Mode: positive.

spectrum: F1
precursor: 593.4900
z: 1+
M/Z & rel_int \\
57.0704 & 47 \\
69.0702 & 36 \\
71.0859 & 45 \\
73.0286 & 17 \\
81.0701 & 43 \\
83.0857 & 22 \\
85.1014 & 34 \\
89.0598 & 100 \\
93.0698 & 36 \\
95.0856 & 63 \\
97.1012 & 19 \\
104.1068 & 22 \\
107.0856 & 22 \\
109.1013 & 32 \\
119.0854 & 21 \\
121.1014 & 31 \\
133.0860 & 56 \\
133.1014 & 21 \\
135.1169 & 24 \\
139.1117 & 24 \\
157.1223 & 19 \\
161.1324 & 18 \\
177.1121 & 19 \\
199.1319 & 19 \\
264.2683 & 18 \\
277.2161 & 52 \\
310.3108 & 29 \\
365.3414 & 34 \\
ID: Small ions: 161.1324 C12H17+, 135.1169 C10H15+, 133.1014 C10H13+, 121.1014 C9H13+, 119.0854 C9H11+, 109.1013 C8H13+, 107.0856 C8H11+, 104.1068 C5H14NO+, 97.1012 C7H13+, 95.0856 C7H11+, 93.0698 C7H9+, 89.0598 C4H9O2+, 85.1014 C6H13+, 83.0857 C6H11+, 81.0701 C6H9+, 73.0286 C3H5O2+, 71.0859 C5H11+, 69.0702 C5H9+, 57.0704 C4H9+. Possible markers: 104.1068 (choline), 89.0598 (polyethylene glycol unit). Formula: undetermined. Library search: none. Retention time: 5.5 min.

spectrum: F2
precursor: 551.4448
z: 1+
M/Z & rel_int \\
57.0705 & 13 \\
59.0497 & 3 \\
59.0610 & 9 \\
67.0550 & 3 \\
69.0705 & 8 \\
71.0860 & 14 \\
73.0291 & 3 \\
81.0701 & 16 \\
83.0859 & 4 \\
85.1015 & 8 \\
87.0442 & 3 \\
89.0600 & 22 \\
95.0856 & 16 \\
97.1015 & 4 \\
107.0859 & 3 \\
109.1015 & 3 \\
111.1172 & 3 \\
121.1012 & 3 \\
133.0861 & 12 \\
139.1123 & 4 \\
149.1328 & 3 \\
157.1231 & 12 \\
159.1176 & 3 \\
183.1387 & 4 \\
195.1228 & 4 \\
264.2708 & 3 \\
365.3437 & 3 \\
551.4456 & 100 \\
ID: Small ions: 159.1176 C12H15+, 157.1231 C9H17O2+, 149.1328 C11H17+, 121.1012 C9H13+, 111.1172 C8H15+, 109.1015 C8H13+, 107.0859 C8H11+, 97.1015 C7H13+, 95.0856 C7H11+, 89.0600 C4H9O2+, 87.0442 C4H7O2+, 85.1015 C6H13+, 83.0859 C6H11+, 81.0701 C6H9+, 73.0291 C3H5O2+, 71.0860 C5H11+, 69.0705 C5H9+, 67.0550 C5H7+, 59.0610 C2H7N2+, 59.0497 C3H7O+, 57.0705 C4H9+. Possible markers: 89.0600 (polyethylene glycol unit). Formula: undetermined. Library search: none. Retention time: 5.5 min.

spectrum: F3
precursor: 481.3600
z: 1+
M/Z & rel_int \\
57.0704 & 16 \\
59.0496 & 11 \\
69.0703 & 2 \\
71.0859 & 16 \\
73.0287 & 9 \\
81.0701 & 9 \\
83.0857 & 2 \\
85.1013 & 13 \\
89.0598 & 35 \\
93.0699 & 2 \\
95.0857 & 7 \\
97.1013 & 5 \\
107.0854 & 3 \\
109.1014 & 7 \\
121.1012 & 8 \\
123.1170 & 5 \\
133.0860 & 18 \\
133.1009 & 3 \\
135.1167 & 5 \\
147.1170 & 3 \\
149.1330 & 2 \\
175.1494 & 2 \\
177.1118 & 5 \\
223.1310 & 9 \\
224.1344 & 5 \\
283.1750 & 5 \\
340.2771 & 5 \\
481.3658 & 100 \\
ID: Small ions: 149.1330 C11H17+, 147.1170 C11H15+, 135.1167 C10H15+, 133.1009 C10H13+, 123.1170 C9H15+, 121.1012 C9H13+, 109.1014 C8H13+, 107.0854 C8H11+, 97.1013 C7H13+, 95.0857 C7H11+, 93.0699 C7H9+, 89.0598 C4H9O2+, 85.1013 C6H13+, 83.0857 C6H11+, 81.0701 C6H9+, 73.0287 C3H5O2+, 71.0859 C5H11+, 69.0703 C5H9+, 59.0496 C3H7O+, 57.0704 C4H9+. Possible markers: 89.0598 (polyethylene glycol unit). Formula: undetermined. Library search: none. Retention time: 5.5 min.

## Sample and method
Organism: Homo sapiens
Mass spectrometer: Q Exactive
Sample metadata: extract: ethanol-water (9:1); material: feces; method: C18 reverse phase, positive ESI, Q Exactive; time: day 6
Tags: SEED, untargeted metabolomics, fecal
